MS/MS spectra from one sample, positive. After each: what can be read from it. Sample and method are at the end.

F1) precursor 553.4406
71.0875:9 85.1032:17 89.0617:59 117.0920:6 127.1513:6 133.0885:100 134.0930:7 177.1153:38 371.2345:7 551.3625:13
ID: Ion formula probably C28H61N2O8+. Another ion of the same compound would help confirm this. RT = 438 s.
Fragment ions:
m/z 71.0875 C5H11+
m/z 85.1032 C6H13+
m/z 117.0920 C6H13O2+

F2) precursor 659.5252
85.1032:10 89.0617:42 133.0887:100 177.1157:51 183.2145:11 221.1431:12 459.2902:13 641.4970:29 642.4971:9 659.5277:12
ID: Small ions: 89.0617 C4H9O2+, 85.1032 C6H13+. RT = 441 s

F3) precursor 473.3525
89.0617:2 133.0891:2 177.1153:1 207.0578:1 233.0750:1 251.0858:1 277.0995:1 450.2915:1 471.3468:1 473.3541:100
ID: Ion formula probably C26H49O7+. A better scan would help confirm this. RT = 443 s

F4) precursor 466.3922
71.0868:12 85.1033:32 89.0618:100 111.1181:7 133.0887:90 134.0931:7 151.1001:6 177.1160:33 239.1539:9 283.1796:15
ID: Small ions: 111.1181 C8H15+, 71.0868 C5H11+. RT = 445 s

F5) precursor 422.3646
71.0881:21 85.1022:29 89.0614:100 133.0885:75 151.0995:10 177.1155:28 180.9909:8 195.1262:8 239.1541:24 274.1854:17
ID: Small ions: 89.0614 C4H9O2+, 85.1022 C6H13+. RT = 446 s

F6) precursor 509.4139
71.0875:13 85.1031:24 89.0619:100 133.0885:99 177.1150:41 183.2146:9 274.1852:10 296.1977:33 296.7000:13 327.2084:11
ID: Small ions: 85.1031 C6H13+, 71.0875 C5H11+. RT = 451 s

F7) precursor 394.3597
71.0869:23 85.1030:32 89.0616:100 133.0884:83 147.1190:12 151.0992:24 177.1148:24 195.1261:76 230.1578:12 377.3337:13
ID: Losses from the precursor: NH3 to 377.3337. Small ions: 89.0616 C4H9O2+, 85.1030 C6H13+, 71.0869 C5H11+. RT = 453 s

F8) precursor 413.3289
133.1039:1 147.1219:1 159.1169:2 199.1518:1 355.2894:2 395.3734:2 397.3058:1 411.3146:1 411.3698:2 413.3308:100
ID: No confident match or formula. RT = 458 s

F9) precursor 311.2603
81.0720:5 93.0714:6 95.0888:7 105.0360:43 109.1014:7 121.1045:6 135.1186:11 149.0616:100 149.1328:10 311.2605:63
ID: Small ions: 135.1186 C10H15+, 93.0714 C7H9+. RT = 463 s

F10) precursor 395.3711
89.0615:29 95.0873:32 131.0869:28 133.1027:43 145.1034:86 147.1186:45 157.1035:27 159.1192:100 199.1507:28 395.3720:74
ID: Ion formula probably C29H47+. A better scan would help confirm this. RT = 466 s

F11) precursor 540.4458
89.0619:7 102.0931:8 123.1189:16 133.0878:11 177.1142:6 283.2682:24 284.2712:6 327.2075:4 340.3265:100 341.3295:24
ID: Ion formula probably C28H62NO8+. A better scan would help confirm this. RT = 466 s

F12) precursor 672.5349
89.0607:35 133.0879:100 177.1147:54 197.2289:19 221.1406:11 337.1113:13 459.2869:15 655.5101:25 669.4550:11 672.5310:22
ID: Losses from the precursor: NH3 to 655.5101. Small ions: 89.0607 C4H9O2+. RT = 470 s

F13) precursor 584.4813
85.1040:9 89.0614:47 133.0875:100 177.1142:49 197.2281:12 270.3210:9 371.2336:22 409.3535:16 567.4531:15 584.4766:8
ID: Ion formula probably C34H66NO6+. This spectrum alone may not be enough to confirm it. RT = 471 s.
Fragment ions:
m/z 197.2281 C14H29+

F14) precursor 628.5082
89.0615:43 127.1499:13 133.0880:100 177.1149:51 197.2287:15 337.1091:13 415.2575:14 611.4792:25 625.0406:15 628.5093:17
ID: Losses from the precursor: NH3 to 611.4792. Small ions: 127.1499 C9H19+, 89.0615 C4H9O2+. RT = 471 s

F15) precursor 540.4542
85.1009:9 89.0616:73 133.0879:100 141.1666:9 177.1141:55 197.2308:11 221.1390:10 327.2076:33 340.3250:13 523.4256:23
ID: Losses from the precursor: NH3 to 523.4256. Small ions: 89.0616 C4H9O2+, 85.1009 C6H13+. RT = 472 s

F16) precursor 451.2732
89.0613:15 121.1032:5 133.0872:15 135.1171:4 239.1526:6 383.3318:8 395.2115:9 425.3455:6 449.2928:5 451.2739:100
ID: Losses from the precursor: C4H8 to 395.2115. Small ions: 121.1032 C9H13+, 89.0613 C4H9O2+. RT = 474 s

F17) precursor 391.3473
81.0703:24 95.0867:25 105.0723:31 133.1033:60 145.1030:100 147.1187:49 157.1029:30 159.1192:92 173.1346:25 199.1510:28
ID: Small ions: 95.0867 C7H11+. RT = 477 s

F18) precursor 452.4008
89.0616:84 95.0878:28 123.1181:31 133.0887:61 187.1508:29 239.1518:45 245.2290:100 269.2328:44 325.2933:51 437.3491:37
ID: Small ions: 123.1181 C9H15+, 89.0616 C4H9O2+. RT = 477 s

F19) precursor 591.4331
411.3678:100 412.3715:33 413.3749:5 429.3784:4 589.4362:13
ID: Ion formula probably C35H59O7+. A better scan would help confirm this. RT = 479 s

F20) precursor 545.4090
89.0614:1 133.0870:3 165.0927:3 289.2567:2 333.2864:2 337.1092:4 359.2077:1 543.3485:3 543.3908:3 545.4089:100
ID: Ion formula probably C28H58NaO8+. Another ion of the same compound would help confirm this. RT = 482 s

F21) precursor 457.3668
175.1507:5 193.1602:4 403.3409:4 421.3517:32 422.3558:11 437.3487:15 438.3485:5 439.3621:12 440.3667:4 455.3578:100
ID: Candidate ion formulas, none certain: C30H49O3+, score 0.64. Under C30H49O3+: fragment formulas: 439.3621 C30H47O2+, 421.3517 C30H45O+, 403.3409 C30H43+, 193.1602 C13H21O+. RT = 484 s

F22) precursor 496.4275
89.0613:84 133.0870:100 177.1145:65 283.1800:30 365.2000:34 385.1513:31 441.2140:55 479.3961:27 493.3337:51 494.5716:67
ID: Small ions: 89.0613 C4H9O2+. RT = 487 s

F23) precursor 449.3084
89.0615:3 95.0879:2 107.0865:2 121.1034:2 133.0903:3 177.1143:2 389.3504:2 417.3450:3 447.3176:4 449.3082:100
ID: Ion formula probably C28H42NaO3+. Another ion of the same compound would help confirm this. RT = 488 s

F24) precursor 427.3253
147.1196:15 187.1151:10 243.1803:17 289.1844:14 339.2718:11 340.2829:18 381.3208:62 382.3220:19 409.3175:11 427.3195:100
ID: Ion formula probably C28H43O3+. A better scan would help confirm this. RT = 488 s

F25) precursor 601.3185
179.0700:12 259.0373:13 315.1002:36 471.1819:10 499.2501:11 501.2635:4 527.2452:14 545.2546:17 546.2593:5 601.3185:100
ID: Ion formula probably C28H51NaO10P+. A better scan would help confirm this. RT = 494 s.
Fragment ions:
m/z 545.2546 C24H43NaO10P+ (C4H8 lost)
m/z 601.3185 C28H51NaO10P+ precursor

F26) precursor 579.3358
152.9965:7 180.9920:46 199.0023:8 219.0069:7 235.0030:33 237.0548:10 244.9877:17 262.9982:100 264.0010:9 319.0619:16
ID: Ion formula probably C28H52O10P+. A better scan would help confirm this. RT = 494 s

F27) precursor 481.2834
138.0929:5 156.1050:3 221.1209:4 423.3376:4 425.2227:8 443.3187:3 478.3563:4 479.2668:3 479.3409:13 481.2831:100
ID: Ion formula probably C32H37N2O2+. A better scan would help confirm this. RT = 496 s

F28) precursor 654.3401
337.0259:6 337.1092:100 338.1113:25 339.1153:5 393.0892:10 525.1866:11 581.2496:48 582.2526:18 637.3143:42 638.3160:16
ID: Candidate ion formulas, none certain: C40H48NO7+, score 0.27; C35H48N3O9+, score 0.20. Losses from the precursor: NH3 to 637.3143. RT = 499 s

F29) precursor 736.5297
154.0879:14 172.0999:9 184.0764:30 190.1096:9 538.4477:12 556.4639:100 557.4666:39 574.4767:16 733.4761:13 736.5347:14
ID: Losses from the precursor: C6H10O5 to 574.4767, C6H12O6 to 556.4639. RT = 500 s

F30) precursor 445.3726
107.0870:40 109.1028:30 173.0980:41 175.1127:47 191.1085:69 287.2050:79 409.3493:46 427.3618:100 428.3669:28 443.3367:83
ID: Ion formula probably C29H49O3+. A better scan would help confirm this. RT = 500 s.
Fragment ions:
m/z 107.0870 C8H11+
m/z 109.1028 C8H13+
m/z 173.0980 C12H13O+
m/z 175.1127 C12H15O+
m/z 191.1085 C12H15O2+
m/z 409.3493 C29H45O+ (2 H2O lost)
m/z 427.3618 C29H47O2+ (H2O lost)

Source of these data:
Species: Homo sapiens
Instrument: maXis
Preparation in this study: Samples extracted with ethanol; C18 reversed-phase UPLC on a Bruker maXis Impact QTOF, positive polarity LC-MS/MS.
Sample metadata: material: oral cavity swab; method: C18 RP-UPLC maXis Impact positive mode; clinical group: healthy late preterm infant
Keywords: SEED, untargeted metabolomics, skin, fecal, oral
